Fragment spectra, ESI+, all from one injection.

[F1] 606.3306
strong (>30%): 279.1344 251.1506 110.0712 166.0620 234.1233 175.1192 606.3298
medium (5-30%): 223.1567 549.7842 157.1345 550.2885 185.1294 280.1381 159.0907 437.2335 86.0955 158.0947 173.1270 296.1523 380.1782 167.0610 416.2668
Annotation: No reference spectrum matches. No formula scored well. Fragments with one fitting formula: 110.0712 C5H8N3+. RT = 235 s

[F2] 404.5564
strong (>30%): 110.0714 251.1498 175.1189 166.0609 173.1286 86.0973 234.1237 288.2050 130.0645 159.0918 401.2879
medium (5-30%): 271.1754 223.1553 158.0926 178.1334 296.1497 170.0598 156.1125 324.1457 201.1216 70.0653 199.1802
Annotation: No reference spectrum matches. No formula scored well. Fragments with one fitting formula: 173.1286 C8H17N2O2+, 159.0918 C10H11N2+, 158.0926 C6H12N3O2+, 110.0714 C5H8N3+, 70.0653 C4H8N+. RT = 236 s

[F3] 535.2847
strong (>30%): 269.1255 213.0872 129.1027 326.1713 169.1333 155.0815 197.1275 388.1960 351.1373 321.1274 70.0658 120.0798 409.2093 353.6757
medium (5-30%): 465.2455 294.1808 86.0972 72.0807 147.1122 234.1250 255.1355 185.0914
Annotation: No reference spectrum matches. No formula scored well. Fragments with one fitting formula: 169.1333 C9H17N2O+, 155.0815 C7H11N2O2+, 129.1027 C6H13N2O+, 72.0807 C4H10N+. RT = 237 s

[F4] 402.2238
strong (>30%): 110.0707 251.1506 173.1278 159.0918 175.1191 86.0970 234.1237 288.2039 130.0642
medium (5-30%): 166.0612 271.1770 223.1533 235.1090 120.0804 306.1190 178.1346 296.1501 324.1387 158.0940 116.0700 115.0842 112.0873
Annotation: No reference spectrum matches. No formula scored well. Fragments with one fitting formula: 159.0918 C10H11N2+, 120.0804 C8H10N+, 112.0873 C5H10N3+. RT = 237 s

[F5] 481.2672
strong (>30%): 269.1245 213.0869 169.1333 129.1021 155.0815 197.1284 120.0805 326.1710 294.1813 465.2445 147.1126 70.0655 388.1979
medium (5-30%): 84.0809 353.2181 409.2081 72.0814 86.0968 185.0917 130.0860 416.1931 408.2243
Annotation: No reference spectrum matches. No formula scored well. Fragments with one fitting formula: 169.1333 C9H17N2O+, 155.0815 C7H11N2O2+, 147.1126 C6H15N2O2+, 129.1021 C6H13N2O+, 120.0805 C8H10N+, 84.0809 C5H10N+, 72.0814 C4H10N+, 70.0655 C4H8N+. RT = 238 s

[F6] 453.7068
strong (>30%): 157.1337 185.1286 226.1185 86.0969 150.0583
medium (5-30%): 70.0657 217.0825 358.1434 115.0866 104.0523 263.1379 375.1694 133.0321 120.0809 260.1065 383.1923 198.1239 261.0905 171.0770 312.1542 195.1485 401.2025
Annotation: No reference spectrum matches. No formula scored well. Fragments with one fitting formula: 171.0770 C7H11N2O3+, 157.1337 C8H17N2O+, 120.0809 C8H10N+, 115.0866 C5H11N2O+, 86.0969 C5H12N+, 70.0657 C4H8N+. RT = 238 s

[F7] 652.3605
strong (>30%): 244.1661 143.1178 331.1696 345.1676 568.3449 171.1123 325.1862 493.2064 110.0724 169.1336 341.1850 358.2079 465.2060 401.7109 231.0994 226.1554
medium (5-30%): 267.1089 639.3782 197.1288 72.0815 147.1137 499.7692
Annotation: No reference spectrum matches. No formula scored well. Fragments with one fitting formula: 169.1336 C9H17N2O+, 143.1178 C7H15N2O+. RT = 238 s

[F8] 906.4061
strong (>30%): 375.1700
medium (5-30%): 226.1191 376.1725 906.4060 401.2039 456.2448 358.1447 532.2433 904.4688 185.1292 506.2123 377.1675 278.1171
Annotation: Tentatively CSCCC(NC(=O)C(CCC(N)=O)NC(=O)C1CCCN1C(=O)C(CCSC)NC(=O)C(CC(=O)O)NC(=O)C(NC(=O)C(CC(C)C)NC(=O)C(C)N)C(C)O)C(=O)O or a related isomer (C37H63N9O13S2, [M+H]+). RT = 240 s.
Possible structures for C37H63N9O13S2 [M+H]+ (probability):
  CSCCC(NC(=O)C(CCC(N)=O)NC(=O)C1CCCN1C(=O)C(CCSC)NC(=O)C(CC(=O)O)NC(=O)C(NC(=O)C(CC(C)C)NC(=O)C(C)N)C(C)O)C(=O)O, p=40%
  CSCCC(NC(=O)C(CCC(N)=O)NC(=O)C1CCCN1C(=O)C(CCSC)NC(=O)C(CC(=O)O)NC(=O)C(NC(=O)C(C)NC(=O)C(N)CC(C)C)C(C)O)C(=O)O (in silico), p=3%
  other, p=57%

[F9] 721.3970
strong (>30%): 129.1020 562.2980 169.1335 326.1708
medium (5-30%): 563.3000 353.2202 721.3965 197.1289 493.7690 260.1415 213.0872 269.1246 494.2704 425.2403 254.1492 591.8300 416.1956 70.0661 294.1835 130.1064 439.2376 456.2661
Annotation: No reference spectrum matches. No formula scored well. Fragments with one fitting formula: 169.1335 C9H17N2O+, 129.1020 C6H13N2O+. RT = 240 s

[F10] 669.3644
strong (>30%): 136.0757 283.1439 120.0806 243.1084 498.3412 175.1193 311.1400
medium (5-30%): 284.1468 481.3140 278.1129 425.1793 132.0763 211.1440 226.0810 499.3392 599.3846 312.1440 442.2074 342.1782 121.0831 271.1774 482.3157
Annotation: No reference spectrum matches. No formula scored well. Fragments with one fitting formula: 136.0757 C8H10NO+, 120.0806 C8H10N+. RT = 241 s

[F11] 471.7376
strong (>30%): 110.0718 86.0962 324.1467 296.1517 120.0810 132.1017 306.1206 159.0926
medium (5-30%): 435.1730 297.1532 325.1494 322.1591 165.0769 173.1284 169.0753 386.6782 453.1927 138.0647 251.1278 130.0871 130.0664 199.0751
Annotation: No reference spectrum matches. No formula scored well. Fragments with one fitting formula: 173.1284 C8H17N2O2+, 132.1017 C6H14NO2+, 120.0810 C8H10N+, 110.0718 C5H8N3+, 86.0962 C5H12N+. RT = 241 s

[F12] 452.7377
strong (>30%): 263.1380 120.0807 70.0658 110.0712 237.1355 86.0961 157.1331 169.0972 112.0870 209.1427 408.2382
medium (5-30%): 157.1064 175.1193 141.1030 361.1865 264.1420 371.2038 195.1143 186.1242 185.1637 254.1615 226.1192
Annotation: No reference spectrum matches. No formula scored well. Fragments with one fitting formula: 169.0972 C8H13N2O2+, 120.0807 C8H10N+, 112.0870 C5H10N3+, 110.0712 C5H8N3+, 86.0961 C5H12N+. RT = 241 s

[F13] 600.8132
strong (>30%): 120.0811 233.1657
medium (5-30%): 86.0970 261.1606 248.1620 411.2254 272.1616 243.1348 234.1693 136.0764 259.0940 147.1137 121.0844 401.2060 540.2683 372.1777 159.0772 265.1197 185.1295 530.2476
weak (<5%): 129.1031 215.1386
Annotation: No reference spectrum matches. No formula scored well. Fragments with one fitting formula: 120.0811 C8H10N+, 86.0970 C5H12N+. RT = 243 s

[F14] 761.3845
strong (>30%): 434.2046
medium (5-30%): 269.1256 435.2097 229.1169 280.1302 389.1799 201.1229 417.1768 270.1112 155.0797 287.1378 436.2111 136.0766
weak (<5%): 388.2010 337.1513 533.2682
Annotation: Ion formula probably C35H53N8O11+. RT = 248 s.
Possible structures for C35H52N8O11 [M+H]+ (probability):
  CCC(C)C(NC(=O)C(N)CC(=O)O)C(=O)NC(C(=O)N1CCCC1C(=O)NCC(=O)NC(CC(N)=O)C(=O)NC(Cc1ccccc1)C(=O)O)C(C)C (in silico), p=10%
  other, p=90%

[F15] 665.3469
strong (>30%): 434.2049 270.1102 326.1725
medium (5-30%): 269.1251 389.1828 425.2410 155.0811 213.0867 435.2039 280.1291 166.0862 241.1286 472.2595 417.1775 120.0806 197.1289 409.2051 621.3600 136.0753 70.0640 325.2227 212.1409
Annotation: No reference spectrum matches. No formula scored well. Fragments with one fitting formula: 155.0811 C7H11N2O2+, 136.0753 C8H10NO+, 120.0806 C8H10N+. RT = 252 s

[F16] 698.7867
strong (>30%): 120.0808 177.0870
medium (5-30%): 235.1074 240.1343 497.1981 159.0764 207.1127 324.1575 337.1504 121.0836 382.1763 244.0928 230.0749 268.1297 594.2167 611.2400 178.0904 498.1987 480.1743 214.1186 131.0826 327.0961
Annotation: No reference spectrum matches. No formula scored well. Fragments with one fitting formula: 159.0764 C6H11N2O3+, 120.0808 C8H10N+. RT = 252 s

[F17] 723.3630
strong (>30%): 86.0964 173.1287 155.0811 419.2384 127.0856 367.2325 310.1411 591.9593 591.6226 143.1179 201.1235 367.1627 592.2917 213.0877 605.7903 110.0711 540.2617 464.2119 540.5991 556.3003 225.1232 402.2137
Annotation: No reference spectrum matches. No formula scored well. Fragments with one fitting formula: 173.1287 C8H17N2O2+, 155.0811 C7H11N2O2+, 143.1179 C7H15N2O+, 110.0711 C5H8N3+, 86.0964 C5H12N+. RT = 253 s

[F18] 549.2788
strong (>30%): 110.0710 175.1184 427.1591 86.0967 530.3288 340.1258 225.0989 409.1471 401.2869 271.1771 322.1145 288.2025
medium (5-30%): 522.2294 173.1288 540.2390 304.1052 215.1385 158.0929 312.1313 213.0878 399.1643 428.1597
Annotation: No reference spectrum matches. No formula scored well. Fragments with one fitting formula: 173.1288 C8H17N2O2+, 158.0929 C6H12N3O2+, 110.0710 C5H8N3+, 86.0967 C5H12N+. RT = 254 s

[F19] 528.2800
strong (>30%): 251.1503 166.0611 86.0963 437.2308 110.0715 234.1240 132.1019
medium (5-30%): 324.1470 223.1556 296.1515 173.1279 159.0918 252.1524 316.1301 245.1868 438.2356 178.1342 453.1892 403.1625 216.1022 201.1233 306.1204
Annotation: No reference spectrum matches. No formula scored well. Fragments with one fitting formula: 159.0918 C10H11N2+, 132.1019 C6H14NO2+, 110.0715 C5H8N3+, 86.0963 C5H12N+. RT = 254 s

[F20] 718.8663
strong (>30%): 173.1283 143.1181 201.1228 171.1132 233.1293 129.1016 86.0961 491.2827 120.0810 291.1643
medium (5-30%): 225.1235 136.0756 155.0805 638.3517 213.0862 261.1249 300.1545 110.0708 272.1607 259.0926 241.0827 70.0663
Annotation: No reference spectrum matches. No formula scored well. Fragments with one fitting formula: 173.1283 C8H17N2O2+, 171.1132 C8H15N2O2+, 143.1181 C7H15N2O+, 136.0756 C8H10NO+, 120.0810 C8H10N+, 110.0708 C5H8N3+, 86.0961 C5H12N+. RT = 255 s

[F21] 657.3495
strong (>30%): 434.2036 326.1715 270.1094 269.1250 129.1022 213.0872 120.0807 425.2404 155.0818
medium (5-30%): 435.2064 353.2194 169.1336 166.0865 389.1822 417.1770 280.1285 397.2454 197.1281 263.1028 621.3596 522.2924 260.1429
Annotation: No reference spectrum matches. Tentative formulas, best first: C34H49N4O9+ 0.10. Fragments with one fitting formula: 169.1336 C9H17N2O+, 166.0865 C9H12NO2+, 155.0818 C7H11N2O2+, 129.1022 C6H13N2O+, 120.0807 C8H10N+. RT = 257 s

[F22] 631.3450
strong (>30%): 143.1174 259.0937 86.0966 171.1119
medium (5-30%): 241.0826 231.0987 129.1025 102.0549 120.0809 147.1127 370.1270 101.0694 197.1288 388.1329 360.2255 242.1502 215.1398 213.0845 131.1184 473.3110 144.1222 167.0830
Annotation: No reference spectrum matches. No formula scored well. Fragments with one fitting formula: 147.1127 C6H15N2O2+, 131.1184 C6H15N2O+, 129.1025 C6H13N2O+, 120.0809 C8H10N+, 102.0549 C4H8NO2+, 86.0966 C5H12N+. RT = 258 s

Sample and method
Species: Homo sapiens
MS platform: maXis
Study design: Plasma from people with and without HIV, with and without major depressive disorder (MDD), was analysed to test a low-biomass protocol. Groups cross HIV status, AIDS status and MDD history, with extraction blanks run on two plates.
Clinical group: HIV+, Current MDD
Mdd onset: Before HIV
Material: blood plasma
Dataset: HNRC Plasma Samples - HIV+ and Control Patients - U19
